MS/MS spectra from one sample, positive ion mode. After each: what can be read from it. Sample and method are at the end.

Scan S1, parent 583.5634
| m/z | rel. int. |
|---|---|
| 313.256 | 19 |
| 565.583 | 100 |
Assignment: Reads as inorganic or metal-containing ion. RT 65.3 min.

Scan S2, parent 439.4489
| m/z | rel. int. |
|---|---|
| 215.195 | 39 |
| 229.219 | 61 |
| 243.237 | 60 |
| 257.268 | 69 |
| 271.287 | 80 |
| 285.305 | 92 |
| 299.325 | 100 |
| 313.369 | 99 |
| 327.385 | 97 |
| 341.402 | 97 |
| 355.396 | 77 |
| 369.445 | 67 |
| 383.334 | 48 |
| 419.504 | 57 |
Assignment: Best ion formula, uncertain: C29H59O2+. Much of the strong signal is not assigned to this ion. RT 64.9 min.

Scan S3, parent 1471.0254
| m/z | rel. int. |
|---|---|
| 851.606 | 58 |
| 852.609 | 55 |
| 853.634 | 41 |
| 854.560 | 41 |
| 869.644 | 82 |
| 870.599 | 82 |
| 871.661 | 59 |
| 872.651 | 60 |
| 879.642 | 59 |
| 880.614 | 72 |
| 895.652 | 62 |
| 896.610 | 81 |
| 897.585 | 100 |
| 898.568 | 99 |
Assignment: Best ion formula, uncertain: C81H150NO17P2+. A better scan would help confirm this. Much of the strong signal is not assigned to this ion. RT 65.4 min.

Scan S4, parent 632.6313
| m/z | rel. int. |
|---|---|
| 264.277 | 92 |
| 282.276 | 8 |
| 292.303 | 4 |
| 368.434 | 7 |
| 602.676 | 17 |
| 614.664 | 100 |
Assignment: The ion is C42H82NO2+. A better scan would help confirm this. Much of the strong signal is not assigned to this ion. RT 65.6 min.

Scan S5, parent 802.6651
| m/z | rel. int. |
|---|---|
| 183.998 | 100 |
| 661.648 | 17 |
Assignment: The ion is C46H93NO7P+. A better scan would help confirm this. Much of the strong signal is not assigned to this ion. RT 65.7 min.

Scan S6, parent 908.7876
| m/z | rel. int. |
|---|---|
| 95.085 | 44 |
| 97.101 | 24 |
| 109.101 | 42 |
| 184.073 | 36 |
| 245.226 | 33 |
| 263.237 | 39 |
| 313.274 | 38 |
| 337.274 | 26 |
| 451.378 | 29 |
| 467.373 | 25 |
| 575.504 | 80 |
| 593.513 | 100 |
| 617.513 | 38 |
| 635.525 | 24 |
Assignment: By mass alone: 109.101 C8H13+, 97.101 C7H13+, 95.085 C7H11+. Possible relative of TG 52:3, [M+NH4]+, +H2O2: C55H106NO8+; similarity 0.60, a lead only. RT 65.4 min.

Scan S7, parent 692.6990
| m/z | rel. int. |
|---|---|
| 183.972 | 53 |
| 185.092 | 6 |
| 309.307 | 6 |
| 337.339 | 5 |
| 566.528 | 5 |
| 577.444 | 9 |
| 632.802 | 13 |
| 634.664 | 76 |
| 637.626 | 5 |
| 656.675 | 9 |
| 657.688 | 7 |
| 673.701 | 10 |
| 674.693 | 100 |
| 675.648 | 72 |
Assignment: Reads as inorganic or metal-containing ion. RT 65.6 min.

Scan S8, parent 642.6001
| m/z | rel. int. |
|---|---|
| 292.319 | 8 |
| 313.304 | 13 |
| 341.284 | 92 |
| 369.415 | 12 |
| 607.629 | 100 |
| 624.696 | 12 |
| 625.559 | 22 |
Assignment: Best ion formula, uncertain: C39H80NO5+. A better scan would help confirm this. RT 65.2 min.

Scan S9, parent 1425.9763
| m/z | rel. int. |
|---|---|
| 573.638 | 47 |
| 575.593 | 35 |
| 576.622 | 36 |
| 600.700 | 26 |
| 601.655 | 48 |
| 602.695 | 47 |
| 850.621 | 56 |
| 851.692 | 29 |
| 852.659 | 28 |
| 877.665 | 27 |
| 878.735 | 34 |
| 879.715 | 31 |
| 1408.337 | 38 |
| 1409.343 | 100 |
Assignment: Best ion formula, uncertain: C79H143O17P2+. This ion alone may not settle the call. Much of the strong signal is not assigned to this ion. RT 65.2 min.

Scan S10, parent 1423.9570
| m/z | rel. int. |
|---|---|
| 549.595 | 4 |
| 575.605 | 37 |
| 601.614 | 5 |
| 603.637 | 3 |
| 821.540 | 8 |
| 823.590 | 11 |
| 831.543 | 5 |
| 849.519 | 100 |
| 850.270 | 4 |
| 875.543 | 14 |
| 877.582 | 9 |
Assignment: Best ion formula, uncertain: C77H142NaO17P2+. A better scan would help confirm this. Much of the strong signal is not assigned to this ion. RT 65.6 min.

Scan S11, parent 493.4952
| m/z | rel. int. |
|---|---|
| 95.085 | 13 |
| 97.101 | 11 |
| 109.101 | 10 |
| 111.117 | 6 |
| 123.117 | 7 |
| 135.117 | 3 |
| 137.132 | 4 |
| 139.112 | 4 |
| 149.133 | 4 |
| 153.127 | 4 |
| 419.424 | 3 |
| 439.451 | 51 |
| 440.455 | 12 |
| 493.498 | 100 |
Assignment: Best ion formula, uncertain: C33H65O2+. A better scan would help confirm this. RT 64.9 min.
Annotated peaks: 493.498 C33H65O2+ precursor; 439.451 C29H59O2+; 419.424 C29H55O+; 153.127 C10H17O+; 149.133 C11H17+; 139.112 C9H15O+; 137.132 C10H17+; 135.117 C10H15+; 123.117 C9H15+; 111.117 C8H15+; 109.101 C8H13+; 97.101 C7H13+; 95.085 C7H11+

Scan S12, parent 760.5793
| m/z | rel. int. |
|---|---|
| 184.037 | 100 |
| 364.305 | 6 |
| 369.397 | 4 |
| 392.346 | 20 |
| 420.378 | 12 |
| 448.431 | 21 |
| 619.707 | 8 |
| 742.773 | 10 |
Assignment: Best ion formula, uncertain: C42H83NO8P+. A better scan would help confirm this. RT 65.4 min.
Annotated peaks: 364.305 C19H42NO5+; 184.037 C4H11NO5P+

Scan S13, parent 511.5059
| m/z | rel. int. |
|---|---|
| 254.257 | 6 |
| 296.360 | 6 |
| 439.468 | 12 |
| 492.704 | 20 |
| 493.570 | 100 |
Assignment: Reads as inorganic or metal-containing ion. RT 64.9 min.

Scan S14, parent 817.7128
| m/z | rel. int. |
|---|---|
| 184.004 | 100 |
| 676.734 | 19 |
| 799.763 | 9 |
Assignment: Best ion formula, uncertain: C47H98N2O6P+. A better scan would help confirm this. RT 65.2 min.

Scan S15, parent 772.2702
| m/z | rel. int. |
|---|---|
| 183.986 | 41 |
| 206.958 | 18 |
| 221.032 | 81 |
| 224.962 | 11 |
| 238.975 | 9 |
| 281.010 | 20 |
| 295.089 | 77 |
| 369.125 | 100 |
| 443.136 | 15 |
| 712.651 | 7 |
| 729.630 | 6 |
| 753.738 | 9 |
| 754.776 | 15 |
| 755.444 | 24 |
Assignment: Reads as siloxane background ion. A better scan would help confirm this. RT 65.4 min.

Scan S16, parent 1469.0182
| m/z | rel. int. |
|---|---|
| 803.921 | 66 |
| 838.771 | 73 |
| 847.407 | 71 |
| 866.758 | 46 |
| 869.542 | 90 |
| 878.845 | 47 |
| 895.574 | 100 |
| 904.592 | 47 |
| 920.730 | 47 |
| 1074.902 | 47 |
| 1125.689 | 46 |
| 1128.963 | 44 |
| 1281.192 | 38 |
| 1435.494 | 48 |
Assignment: Best ion formula, uncertain: C81H148NO17P2+. A better scan would help confirm this. Much of the strong signal is not assigned to this ion. RT 65.3 min.

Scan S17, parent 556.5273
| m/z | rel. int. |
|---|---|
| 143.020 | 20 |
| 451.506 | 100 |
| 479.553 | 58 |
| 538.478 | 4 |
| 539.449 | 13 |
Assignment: Best ion formula, uncertain: C34H70NO4+. A better scan would help confirm this. RT 65.5 min.

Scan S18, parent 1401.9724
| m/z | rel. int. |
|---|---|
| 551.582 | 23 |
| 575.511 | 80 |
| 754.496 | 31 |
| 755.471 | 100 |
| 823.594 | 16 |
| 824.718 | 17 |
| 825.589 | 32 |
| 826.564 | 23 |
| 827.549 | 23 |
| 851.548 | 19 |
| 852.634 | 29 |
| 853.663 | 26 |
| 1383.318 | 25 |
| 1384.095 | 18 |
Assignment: Best ion formula, uncertain: C77H143O17P2+. Much of the strong signal is not assigned to this ion. RT 65.6 min.

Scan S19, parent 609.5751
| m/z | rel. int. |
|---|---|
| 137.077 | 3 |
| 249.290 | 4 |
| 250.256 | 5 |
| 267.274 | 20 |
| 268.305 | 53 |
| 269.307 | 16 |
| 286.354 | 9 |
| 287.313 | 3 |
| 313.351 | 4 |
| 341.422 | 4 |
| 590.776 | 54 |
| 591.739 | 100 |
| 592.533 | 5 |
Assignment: Reads as inorganic or metal-containing ion. A better scan would help confirm this. RT 65.4 min.

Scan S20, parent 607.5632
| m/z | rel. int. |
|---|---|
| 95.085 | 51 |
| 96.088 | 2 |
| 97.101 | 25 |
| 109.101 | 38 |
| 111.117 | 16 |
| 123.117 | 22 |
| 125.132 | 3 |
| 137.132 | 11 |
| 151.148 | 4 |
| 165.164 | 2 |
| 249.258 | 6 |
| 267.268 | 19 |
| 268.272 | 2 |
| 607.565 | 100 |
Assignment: The ion is C39H75O4+. Class: Glycerolipids. RT 65.2 min.
Annotated peaks: 607.565 C39H75O4+ precursor; 267.268 C18H35O+; 249.258 C18H33+; 151.148 C11H19+; 137.132 C10H17+; 125.132 C9H17+; 123.117 C9H15+; 111.117 C8H15+; 109.101 C8H13+; 97.101 C7H13+; 95.085 C7H11+

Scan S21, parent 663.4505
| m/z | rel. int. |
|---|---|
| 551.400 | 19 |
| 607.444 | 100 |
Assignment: The ion is C42H64O4P+. A better scan would help confirm this. Much of the strong signal is not assigned to this ion. RT 64.8 min.

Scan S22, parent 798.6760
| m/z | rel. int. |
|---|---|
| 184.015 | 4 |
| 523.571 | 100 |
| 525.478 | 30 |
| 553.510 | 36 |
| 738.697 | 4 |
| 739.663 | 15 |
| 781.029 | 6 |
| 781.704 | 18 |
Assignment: The ion is C47H92NO8+. A better scan would help confirm this. RT 65.7 min.

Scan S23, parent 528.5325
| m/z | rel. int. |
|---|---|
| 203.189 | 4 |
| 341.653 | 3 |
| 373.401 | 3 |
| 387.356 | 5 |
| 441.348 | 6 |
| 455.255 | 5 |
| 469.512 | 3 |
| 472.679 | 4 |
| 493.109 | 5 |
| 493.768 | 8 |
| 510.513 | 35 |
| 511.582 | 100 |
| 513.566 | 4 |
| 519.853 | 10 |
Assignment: Best ion formula, uncertain: C33H70NO3+. A better scan would help confirm this. Much of the strong signal is not assigned to this ion. RT 64.9 min.

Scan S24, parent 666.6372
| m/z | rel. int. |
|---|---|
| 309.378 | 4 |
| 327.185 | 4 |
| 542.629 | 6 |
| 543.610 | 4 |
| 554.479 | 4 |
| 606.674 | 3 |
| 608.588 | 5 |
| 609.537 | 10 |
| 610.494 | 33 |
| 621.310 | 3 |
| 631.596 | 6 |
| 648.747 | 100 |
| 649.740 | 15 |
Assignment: Best ion formula, uncertain: C42H84NO4+. Much of the strong signal is not assigned to this ion. RT 64.8 min.

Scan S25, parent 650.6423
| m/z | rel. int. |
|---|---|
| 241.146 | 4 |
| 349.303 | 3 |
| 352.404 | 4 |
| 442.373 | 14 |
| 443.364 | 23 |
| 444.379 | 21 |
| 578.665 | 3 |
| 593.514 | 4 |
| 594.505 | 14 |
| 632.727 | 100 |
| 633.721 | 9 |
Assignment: The ion is C42H84NO3+. A better scan would help confirm this. RT 65.6 min.

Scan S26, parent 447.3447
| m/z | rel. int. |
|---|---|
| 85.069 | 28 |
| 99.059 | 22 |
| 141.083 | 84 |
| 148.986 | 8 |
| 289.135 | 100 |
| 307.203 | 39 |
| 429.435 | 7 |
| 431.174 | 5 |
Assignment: Best ion formula, uncertain: C28H47O4+. Much of the strong signal is not assigned to this ion. RT 65.1 min.

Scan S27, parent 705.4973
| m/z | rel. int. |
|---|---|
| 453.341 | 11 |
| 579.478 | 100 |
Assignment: Best ion formula, uncertain: C45H70O4P+. A better scan would help confirm this. RT 64.8 min.

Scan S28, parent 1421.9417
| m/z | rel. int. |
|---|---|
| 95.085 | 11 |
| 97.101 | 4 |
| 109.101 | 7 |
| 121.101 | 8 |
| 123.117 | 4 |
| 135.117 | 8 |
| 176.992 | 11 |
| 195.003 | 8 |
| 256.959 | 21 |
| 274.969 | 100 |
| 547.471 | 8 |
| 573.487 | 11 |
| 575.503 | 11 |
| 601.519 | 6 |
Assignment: By mass alone: 135.117 C10H15+, 121.101 C9H13+, 109.101 C8H13+, 95.085 C7H11+. RT 65.0 min.

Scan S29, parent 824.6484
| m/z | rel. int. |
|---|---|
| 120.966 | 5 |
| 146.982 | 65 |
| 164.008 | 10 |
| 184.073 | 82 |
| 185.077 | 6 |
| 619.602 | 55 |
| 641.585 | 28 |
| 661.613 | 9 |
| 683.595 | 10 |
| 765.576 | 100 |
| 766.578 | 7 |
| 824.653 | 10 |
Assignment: A weak lead: PC O-38:1, C46H92NO7P, [M+Na]+. RT 64.8 min.
Annotated peaks: 824.653 C46H92NNaO7P+ precursor; 765.576 C43H83NaO7P+; 164.008 C2H8NNaO4P+; 146.982 C2H5NaO4P+

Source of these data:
Organism or sample type: Homo sapiens
MS platform: LTQ Orbitrap Velos
Treatment: MERS-CoV delta4b mutant infection
Time: 3 hours
Method: lipidomics, positive mode
Material: Calu-3 2B4 cells
Data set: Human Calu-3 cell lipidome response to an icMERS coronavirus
